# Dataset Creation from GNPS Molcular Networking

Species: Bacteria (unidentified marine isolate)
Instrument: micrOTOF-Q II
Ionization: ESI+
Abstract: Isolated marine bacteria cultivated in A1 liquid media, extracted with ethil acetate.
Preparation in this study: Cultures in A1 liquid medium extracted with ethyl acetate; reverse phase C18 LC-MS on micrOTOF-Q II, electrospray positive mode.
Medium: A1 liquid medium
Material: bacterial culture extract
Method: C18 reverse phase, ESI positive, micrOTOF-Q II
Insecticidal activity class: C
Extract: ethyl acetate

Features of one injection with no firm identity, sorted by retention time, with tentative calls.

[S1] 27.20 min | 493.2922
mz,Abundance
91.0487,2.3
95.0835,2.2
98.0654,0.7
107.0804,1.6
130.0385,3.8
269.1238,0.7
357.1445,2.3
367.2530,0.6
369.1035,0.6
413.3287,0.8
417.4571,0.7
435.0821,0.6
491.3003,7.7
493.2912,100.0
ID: Ion formula probably C26H46KO6+. Another ion of the same compound would help confirm this.

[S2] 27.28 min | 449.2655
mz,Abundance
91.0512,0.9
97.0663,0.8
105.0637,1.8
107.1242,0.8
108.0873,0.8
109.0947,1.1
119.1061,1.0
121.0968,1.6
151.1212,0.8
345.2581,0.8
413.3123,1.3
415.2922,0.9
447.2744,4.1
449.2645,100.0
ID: Fragments with one fitting formula: 119.1061 C6H15O2+, 105.0637 C3H9N2O2+.

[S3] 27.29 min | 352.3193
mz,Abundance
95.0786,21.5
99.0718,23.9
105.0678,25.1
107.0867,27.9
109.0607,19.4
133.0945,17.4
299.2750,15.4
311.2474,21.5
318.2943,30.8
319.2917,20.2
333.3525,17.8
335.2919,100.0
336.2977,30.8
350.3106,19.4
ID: Precursor loses NH3 to 335.2919. Fragments with one fitting formula: 107.0867 C8H11+.
